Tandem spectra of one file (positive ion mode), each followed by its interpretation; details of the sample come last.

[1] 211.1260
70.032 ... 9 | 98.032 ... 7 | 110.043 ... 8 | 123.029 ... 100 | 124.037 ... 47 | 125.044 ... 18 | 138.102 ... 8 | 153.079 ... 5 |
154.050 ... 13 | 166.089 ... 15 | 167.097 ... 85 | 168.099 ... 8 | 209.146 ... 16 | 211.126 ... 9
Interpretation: Unassigned. Retention 3.8 min.

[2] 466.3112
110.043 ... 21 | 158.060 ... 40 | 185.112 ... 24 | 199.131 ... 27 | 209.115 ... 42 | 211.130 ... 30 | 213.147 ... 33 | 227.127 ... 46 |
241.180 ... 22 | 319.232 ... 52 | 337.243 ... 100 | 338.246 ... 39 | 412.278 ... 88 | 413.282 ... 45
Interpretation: Neutral losses: 3 H2O to 412.278. Retention 3.8 min.

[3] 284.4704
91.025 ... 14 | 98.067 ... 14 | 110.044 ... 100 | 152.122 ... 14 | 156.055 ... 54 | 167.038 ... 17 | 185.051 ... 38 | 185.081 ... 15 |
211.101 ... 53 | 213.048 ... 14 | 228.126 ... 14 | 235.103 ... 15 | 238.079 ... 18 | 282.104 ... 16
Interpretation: Unknown. Retention 3.9 min.

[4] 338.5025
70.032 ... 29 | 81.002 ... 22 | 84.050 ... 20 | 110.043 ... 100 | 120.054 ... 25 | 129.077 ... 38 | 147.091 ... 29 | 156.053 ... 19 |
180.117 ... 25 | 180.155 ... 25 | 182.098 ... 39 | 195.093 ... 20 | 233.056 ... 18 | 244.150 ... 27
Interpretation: No annotation. Retention 3.9 min.

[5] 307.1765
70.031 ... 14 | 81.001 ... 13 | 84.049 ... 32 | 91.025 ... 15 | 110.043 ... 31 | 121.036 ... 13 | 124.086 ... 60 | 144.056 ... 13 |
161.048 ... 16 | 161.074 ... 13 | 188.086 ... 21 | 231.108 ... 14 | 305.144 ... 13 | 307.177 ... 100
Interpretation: Unassigned. Retention 4.0 min.

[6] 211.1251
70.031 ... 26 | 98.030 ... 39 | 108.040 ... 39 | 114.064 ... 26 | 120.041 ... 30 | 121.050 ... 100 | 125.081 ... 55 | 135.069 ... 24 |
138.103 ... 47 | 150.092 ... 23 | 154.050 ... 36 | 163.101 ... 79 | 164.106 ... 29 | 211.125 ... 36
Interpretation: Unknown. Retention 4.3 min.

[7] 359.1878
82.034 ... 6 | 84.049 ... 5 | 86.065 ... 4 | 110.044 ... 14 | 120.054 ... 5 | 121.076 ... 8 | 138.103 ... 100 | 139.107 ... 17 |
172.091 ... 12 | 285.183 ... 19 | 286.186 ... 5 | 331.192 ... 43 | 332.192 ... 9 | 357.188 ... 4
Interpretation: Neutral losses: CO to 331.192. By mass alone: 121.076 C7H9N2+. Retention 4.3 min.

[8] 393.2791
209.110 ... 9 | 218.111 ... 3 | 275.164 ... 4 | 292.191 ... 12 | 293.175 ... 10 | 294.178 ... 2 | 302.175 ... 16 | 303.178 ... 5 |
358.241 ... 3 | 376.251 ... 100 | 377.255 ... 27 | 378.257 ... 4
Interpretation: Neutral losses: NH3 to 376.251. Candidate ion formulas, none certain: C19H41N2O4S+, score 0.54. The first would be C19H40N2O4S as [M+H]+. Retention 4.4 min.

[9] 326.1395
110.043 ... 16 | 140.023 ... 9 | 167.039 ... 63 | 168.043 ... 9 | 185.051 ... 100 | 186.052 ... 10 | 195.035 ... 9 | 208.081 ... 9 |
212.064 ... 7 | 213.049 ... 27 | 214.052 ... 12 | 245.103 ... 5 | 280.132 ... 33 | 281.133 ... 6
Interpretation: Ion C19H20NO4+, likely [M+H]+ of C19H19NO4; structure open. Some main peaks are unassigned, so the spectrum may be mixed. Retention 4.6 min.

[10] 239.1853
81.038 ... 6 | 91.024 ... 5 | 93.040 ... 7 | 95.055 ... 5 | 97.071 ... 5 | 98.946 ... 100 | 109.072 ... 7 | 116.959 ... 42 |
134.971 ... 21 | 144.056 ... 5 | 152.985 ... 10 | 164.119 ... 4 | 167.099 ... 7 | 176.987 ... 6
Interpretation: Reads as inorganic or metal-containing ion. (p = 0.80). Retention 4.7 min.

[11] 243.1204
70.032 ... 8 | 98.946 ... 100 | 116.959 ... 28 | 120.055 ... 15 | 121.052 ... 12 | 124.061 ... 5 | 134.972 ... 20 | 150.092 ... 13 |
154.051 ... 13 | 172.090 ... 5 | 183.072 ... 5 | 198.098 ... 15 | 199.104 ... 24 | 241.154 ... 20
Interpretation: Neutral losses: CH3NO to 198.098. By mass alone: 150.092 C9H12NO+. Retention 4.9 min.

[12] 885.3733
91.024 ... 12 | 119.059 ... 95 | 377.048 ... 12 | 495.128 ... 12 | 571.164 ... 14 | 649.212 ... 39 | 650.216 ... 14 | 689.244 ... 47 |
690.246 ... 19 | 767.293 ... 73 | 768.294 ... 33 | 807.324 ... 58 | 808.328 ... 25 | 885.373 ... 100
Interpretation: Neutral losses: C6H6 to 807.324. Best ion formula, uncertain: C42H61O20+. Another ion of the same compound would help confirm this. Retention 6.6 min.

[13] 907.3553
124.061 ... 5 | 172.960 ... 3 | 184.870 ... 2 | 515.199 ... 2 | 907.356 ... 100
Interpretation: Best ion formula, uncertain: C42H60NaO20+. A better scan would help confirm this. Retention 6.7 min.

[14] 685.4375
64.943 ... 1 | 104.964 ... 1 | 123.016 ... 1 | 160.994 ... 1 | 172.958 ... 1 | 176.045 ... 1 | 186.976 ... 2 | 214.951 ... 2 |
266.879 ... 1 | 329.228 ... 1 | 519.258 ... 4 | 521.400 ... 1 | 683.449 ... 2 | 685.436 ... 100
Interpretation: Best ion formula, uncertain: C42H63NaO4P+. Another ion of the same compound would help confirm this. Retention 6.9 min.

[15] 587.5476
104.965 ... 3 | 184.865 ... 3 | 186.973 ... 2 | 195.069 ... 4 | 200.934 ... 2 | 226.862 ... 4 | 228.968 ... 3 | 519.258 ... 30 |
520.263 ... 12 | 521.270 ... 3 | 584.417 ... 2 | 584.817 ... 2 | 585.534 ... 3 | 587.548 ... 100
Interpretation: Reads as inorganic or metal-containing ion. A better scan would help confirm this. (p = 0.78). Retention 7.0 min.

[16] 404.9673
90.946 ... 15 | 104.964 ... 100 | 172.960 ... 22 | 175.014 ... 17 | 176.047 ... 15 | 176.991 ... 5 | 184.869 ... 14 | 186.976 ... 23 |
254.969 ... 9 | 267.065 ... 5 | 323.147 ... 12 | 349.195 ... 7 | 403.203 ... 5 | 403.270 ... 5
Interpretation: Reads as inorganic or metal-containing ion. (p = 0.80). Retention 7.7 min.

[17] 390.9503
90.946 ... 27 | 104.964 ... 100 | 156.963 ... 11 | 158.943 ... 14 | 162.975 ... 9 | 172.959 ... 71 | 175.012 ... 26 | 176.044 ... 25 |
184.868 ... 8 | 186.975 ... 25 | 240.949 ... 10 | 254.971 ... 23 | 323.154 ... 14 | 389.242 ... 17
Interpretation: Reads as inorganic or metal-containing ion. (p = 0.80). Retention 7.7 min.

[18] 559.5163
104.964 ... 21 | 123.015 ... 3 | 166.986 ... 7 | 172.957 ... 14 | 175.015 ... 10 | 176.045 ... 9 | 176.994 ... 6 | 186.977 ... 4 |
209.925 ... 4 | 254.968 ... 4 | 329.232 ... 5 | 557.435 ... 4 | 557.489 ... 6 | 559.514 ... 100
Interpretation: Reads as inorganic or metal-containing ion. (p = 0.80). Retention 8.0 min.

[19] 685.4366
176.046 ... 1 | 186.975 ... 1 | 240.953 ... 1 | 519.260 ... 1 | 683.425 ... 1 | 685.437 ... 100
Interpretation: Best ion formula, uncertain: C42H63NaO4P+. Another ion of the same compound would help confirm this. Retention 8.1 min.

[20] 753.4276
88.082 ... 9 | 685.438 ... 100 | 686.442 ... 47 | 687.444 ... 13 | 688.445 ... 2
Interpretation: Candidate ion formulas, none certain: C40H67O9P2+, score 0.09. Retention 8.4 min.

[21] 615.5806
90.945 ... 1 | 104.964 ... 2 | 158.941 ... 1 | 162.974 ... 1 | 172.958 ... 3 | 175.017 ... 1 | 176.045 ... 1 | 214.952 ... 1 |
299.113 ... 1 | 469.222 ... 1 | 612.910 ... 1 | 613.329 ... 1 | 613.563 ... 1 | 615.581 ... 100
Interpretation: Reads as inorganic or metal-containing ion. (p = 0.65). Retention 8.9 min.

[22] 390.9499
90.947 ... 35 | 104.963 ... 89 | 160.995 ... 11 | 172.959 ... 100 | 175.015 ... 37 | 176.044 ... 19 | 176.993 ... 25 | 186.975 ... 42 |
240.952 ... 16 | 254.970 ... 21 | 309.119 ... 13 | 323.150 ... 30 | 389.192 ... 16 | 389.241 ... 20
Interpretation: Reads as inorganic or metal-containing ion. (p = 0.80). Retention 9.0 min.

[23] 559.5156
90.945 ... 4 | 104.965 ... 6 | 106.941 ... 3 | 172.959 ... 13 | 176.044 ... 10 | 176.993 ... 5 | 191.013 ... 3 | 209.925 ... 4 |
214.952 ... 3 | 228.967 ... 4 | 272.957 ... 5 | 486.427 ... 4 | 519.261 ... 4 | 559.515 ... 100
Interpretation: Reads as inorganic or metal-containing ion. (p = 0.65). Retention 9.2 min.

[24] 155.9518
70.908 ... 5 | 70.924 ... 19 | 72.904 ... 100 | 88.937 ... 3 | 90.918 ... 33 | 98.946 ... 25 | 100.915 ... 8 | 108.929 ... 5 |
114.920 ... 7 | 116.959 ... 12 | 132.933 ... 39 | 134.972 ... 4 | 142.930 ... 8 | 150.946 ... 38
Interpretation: Reads as inorganic or metal-containing ion. (p = 0.80). Retention 9.5 min.

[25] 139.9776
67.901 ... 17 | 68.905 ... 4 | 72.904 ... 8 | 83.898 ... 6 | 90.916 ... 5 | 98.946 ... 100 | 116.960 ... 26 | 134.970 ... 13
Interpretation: Reads as inorganic or metal-containing ion. (p = 0.80). Retention 9.6 min.

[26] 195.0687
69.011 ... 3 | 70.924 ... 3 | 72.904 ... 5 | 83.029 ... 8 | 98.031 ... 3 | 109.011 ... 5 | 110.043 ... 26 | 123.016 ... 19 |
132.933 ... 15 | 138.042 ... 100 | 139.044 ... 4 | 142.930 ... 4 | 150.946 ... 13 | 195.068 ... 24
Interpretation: Reads as inorganic or metal-containing ion. A better scan would help confirm this. (p = 0.78). Retention 9.8 min.

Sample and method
Species: Paenibacillus
MS platform: impact HD
Treatment: coffee extract
Material: bacterial culture extract
Medium: Nutrient Broth
Time: 48 h
Data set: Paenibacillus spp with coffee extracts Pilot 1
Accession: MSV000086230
